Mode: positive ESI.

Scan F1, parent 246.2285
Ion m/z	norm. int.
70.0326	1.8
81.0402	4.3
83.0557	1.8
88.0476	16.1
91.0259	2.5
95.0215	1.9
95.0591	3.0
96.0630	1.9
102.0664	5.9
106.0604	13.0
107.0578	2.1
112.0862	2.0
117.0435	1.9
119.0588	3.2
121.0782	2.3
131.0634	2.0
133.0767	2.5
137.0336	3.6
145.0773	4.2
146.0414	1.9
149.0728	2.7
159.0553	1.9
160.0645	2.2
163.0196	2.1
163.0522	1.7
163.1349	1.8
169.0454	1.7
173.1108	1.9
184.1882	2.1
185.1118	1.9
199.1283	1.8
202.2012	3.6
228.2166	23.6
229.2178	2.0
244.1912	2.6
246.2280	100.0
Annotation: Mass differences fit H2O to 228.2166. RT 3.8 min.

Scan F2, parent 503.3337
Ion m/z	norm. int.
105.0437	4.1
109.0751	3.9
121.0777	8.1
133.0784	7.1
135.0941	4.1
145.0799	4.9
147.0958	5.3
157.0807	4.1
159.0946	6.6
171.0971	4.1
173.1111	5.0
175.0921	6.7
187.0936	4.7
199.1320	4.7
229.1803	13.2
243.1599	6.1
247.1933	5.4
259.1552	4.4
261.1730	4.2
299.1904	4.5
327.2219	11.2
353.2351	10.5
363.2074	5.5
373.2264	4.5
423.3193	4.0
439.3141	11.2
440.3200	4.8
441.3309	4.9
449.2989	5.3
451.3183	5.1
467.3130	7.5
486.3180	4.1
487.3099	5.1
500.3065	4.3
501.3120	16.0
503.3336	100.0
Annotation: Mass differences fit 2 H2O to 467.3130. By mass alone: 109.0751 C6H9N2+. RT 3.8 min.

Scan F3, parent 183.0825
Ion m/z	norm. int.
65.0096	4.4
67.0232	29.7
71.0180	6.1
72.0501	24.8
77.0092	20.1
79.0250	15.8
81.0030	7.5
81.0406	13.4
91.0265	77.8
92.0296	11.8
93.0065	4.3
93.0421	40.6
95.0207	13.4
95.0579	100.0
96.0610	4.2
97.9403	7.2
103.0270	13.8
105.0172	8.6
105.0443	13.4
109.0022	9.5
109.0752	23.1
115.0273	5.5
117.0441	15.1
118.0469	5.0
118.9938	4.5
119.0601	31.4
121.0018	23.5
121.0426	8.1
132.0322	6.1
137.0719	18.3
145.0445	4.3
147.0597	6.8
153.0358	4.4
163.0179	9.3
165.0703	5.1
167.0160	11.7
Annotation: By mass alone: 109.0752 C6H9N2+. RT 3.3 min.

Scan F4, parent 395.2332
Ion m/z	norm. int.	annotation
269.0678	4.4
284.1528	9.3	C17H20N2O2+•
333.2307	14.9
377.2224	90.3	C24H29N2O2+ (H2O lost)
378.2243	18.6
393.2163	18.3
393.2488	6.8
395.2329	100.0	precursor
Annotation: Best ion formula, uncertain: C24H31N2O3+. RT 3.7 min.

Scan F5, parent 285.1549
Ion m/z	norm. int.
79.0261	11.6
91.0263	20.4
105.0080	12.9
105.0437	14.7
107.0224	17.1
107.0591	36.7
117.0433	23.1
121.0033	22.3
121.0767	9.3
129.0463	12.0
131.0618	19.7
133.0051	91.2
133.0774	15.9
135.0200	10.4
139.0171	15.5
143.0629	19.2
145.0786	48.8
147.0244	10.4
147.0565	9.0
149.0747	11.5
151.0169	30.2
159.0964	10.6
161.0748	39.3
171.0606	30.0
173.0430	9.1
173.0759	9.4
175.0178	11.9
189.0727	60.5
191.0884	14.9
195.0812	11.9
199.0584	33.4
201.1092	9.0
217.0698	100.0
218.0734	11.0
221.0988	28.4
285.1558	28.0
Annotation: No confident match or formula. RT 3.7 min.

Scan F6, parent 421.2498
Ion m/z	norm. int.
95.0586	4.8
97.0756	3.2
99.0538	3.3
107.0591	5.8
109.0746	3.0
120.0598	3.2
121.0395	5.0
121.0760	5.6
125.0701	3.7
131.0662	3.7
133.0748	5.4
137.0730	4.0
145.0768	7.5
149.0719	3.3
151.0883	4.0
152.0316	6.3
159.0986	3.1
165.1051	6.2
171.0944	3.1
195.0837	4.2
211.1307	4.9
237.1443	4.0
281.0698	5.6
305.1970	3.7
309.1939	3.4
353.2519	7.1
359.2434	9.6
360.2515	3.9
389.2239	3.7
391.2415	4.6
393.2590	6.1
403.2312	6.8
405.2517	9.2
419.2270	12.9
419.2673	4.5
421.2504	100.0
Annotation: Mass differences fit CH4O to 389.2239. By mass alone: 121.0760 C7H9N2+, 97.0756 C5H9N2+. RT 3.8 min.

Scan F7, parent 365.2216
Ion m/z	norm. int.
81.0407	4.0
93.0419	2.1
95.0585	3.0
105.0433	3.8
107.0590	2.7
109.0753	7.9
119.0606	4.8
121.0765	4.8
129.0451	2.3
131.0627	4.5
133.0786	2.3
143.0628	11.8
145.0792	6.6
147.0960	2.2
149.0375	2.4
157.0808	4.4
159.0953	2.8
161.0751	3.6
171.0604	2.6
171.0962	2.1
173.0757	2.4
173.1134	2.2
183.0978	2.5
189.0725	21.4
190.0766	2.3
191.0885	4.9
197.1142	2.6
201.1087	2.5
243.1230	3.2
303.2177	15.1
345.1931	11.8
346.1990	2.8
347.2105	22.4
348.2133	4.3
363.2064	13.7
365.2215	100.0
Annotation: Mass differences fit H2O to 347.2105. By mass alone: 129.0451 C8H5N2+, 121.0765 C7H9N2+, 119.0606 C7H7N2+, 109.0753 C6H9N2+. RT 3.6 min.

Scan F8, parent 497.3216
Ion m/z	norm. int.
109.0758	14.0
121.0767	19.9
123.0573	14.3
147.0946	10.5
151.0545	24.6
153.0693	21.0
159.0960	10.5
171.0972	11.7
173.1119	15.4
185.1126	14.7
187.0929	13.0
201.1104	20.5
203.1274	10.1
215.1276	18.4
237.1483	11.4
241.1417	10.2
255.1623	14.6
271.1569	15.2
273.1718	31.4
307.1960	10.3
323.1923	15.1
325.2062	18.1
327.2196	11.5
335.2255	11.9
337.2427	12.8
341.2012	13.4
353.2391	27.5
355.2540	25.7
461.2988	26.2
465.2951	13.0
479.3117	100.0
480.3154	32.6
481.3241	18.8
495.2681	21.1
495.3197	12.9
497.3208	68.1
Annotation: Mass differences fit H2O to 479.3117, CH4O to 465.2951, 2 H2O to 461.2988. By mass alone: 109.0758 C6H9N2+. RT 3.9 min.

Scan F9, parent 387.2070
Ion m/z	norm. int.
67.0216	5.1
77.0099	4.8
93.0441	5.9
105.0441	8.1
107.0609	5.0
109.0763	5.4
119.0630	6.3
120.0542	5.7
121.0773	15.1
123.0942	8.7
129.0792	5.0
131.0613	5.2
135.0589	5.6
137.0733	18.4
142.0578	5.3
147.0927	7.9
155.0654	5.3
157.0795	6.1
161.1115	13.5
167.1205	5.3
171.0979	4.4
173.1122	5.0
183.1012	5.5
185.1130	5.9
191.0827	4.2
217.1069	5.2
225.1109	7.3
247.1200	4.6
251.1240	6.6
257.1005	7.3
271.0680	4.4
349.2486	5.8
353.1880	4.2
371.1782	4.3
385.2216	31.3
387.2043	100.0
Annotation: By mass alone: 109.0763 C6H9N2+, 105.0441 C6H5N2+, 93.0441 C5H5N2+. RT 3.6 min.

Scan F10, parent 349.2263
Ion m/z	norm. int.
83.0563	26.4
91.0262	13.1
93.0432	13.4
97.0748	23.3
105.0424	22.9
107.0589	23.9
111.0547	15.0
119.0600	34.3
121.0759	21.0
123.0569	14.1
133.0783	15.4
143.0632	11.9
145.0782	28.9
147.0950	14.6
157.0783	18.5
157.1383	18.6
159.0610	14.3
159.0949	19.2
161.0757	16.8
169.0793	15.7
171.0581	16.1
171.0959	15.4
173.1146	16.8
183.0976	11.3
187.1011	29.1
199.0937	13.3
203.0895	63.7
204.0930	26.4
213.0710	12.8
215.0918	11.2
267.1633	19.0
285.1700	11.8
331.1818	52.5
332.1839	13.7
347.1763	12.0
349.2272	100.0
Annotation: By mass alone: 121.0759 C7H9N2+, 119.0600 C7H7N2+, 111.0547 C5H7N2O+. RT 4.0 min.

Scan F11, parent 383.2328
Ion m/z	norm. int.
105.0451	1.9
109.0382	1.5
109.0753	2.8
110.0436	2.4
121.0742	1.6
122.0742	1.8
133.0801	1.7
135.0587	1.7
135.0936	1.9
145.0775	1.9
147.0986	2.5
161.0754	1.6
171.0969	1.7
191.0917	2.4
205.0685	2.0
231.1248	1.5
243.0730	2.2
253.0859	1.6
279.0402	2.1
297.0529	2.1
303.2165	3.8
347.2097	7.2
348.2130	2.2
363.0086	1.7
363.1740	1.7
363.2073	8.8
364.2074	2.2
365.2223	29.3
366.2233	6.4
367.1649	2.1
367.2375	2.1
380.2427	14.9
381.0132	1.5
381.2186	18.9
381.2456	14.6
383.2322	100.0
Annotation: Best ion formula, uncertain: C23H31N2O3+. RT 3.4 min.

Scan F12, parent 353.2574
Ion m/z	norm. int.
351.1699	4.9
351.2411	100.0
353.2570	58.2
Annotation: Best ion formula, uncertain: C21H34N2NaO+. This ion alone may not settle the call. RT 3.8 min.

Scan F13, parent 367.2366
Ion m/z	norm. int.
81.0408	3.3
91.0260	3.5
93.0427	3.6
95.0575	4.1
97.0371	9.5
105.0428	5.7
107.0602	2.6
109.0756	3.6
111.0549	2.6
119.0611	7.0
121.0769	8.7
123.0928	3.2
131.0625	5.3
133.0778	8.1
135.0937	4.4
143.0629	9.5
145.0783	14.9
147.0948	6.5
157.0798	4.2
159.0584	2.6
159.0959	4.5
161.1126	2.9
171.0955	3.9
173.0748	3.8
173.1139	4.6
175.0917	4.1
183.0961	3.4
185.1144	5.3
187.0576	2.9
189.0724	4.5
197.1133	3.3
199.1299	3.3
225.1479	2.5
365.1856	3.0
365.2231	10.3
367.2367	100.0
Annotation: By mass alone: 111.0549 C5H7N2O+, 109.0756 C6H9N2+, 107.0602 C6H7N2+. RT 3.8 min.

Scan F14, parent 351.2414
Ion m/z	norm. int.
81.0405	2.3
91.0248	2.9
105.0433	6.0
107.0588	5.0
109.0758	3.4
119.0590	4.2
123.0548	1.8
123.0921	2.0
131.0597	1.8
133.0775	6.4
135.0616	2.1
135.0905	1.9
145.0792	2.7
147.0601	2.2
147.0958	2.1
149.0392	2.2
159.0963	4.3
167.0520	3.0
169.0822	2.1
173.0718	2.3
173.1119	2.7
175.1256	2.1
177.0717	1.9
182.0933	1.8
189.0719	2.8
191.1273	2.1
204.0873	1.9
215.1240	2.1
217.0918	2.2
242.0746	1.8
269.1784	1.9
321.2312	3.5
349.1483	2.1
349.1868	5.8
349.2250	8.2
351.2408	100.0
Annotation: Mass differences fit CH2O to 321.2312. By mass alone: 131.0597 C8H7N2+, 123.0921 C7H11N2+, 109.0758 C6H9N2+. RT 3.9 min.

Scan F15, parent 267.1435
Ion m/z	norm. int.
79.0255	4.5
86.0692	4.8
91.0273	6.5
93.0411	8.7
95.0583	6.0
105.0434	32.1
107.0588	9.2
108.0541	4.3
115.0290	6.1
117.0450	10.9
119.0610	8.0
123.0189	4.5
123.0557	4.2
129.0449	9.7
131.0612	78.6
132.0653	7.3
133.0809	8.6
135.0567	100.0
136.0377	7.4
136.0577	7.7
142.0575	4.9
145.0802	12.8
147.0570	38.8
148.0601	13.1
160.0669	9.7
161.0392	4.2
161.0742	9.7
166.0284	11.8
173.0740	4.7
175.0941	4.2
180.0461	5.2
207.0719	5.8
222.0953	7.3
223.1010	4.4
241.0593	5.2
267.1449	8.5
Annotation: By mass alone: 117.0450 C7H5N2+. RT 3.4 min.

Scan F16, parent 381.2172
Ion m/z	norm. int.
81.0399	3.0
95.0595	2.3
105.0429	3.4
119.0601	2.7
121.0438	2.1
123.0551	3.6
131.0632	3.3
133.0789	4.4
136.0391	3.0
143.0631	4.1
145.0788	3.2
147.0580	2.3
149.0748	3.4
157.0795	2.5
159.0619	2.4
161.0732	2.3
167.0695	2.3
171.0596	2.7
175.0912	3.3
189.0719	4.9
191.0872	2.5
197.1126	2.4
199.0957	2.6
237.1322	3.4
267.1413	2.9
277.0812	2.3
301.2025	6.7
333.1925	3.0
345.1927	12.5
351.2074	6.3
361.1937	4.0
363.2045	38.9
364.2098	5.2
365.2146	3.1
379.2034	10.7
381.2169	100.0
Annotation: Best ion formula, uncertain: C23H29N2O3+. RT 3.4 min.

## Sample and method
Organism: Rhodofomes cajanderi
Mass spectrometer: impact HD
This injection: material: mushroom fruiting body tissue; extract: methanol; setting: wild collected, mushroom festival, rural
Title: Mount Pisgah Mushrooms 2019 Samples
